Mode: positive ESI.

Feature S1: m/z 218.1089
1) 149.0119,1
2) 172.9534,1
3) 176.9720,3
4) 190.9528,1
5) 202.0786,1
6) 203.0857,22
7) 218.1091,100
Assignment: Candidate ion formulas, none certain: C12H13FN3+, score 0.39. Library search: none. Retention 262 s.

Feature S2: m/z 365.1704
1) 58.9145,5
2) 64.9779,9
3) 72.9247,6
4) 146.9816,25 C2H5NaO4P+
5) 224.9418,12
6) 247.0705,13 C8H17NaO5P+
7) 265.0817,39 C8H19NaO6P+
8) 280.6971,6
9) 328.8679,7
10) 365.1700,100 precursor
Assignment: C14H31NaO7P+; most likely C14H31O7P as [M+Na]+. No structure assigned. Retention 285 s.
Candidates for C14H31O7P [M+Na]+, with the chance of each: bis(2-butoxyethyl) 2-hydroxyethyl phosphate, CCCCOCCOP(=O)(OCCO)OCCOCCCC 45%; none of these 55%

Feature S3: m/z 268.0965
1) 121.0644,2 C8H9O+
2) 184.1123,3 C13H14N+ loss of C3O3
3) 212.1073,15 C14H14NO+ loss of C2O2
4) 268.0967,100 precursor
Assignment: Ion formula C16H14NO3+; adduct and structure open. Retention 290 s.
Candidates for C16H15NO4 [M+H-H2O]+, with the chance of each: Coumarin 343, O=C(O)c1cc2cc3c4c(c2oc1=O)CCCN4CCC3 30%; none of these 70%

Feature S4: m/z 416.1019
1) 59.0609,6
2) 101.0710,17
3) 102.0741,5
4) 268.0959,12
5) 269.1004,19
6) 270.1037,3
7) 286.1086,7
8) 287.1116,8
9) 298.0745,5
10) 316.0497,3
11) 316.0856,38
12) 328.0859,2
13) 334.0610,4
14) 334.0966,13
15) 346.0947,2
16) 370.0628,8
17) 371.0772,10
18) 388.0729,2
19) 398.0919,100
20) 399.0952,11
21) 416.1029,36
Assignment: Mass differences fit H2O to 398.0919. Fragments with one fitting formula: 101.0710 C4H9N2O+, 59.0609 C2H7N2+. Candidate ion formulas, none certain: C18H18N5O5S+, score 0.14. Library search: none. Retention 322 s.

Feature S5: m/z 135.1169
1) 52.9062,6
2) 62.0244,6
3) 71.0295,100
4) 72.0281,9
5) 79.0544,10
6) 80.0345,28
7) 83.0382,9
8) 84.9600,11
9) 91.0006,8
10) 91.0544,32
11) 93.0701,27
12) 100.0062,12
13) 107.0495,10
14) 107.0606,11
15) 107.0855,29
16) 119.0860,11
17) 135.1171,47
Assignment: Ion formula C10H15+; adduct and structure open. Retention 332 s.

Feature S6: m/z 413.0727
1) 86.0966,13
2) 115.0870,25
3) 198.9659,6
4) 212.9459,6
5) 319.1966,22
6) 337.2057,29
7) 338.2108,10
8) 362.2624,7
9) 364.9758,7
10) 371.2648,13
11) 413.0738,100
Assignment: Fragments with one fitting formula: 115.0870 C5H11N2O+, 86.0966 C5H12N+. Possible markers: 86.0966 (leucine or isoleucine immonium). No formula scored well. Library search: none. Retention 338 s.

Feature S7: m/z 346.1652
1) 53.0148,3
2) 70.9758,3
3) 80.9479,35
4) 90.1245,3
5) 90.9769,19
6) 105.0341,5 C7H5O+
7) 136.9579,4
8) 149.0599,100 C9H9O2+
9) 150.0631,7
10) 185.1023,4
11) 220.9360,6
12) 278.8934,4
13) 315.0786,4
Assignment: C19H24NO5+; most likely C19H20O5 as [M+NH4]+. No structure assigned. A better scan would help confirm this. Retention 348 s.
Candidates for C19H20O5 [M+NH4]+, with the chance of each: 3-(2-benzoyloxyethoxy)propyl benzoate, O=C(OCCCOCCOC(=O)c1ccccc1)c1ccccc1 13%; 2-(2-benzoyloxypropoxy)ethyl benzoate, CC(COCCOC(=O)c1ccccc1)OC(=O)c1ccccc1 6%; none of these 81%

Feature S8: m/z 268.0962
1) 80.9480,3
2) 90.9766,4
3) 95.0854,2
4) 102.0896,2
5) 184.1119,3 C13H14N+ loss of C3O3
6) 212.1073,12 C14H14NO+ loss of C2O2
7) 268.0966,100 precursor
Assignment: Tentatively Coumarin 343, O=C(O)c1cc2cc3c4c(c2oc1=O)CCCN4CCC3 (C16H15NO4, [M+H-H2O]+). Retention 351 s.
Candidates for C16H15NO4 [M+H-H2O]+, with the chance of each: Coumarin 343, O=C(O)c1cc2cc3c4c(c2oc1=O)CCCN4CCC3 53%; none of these 47%
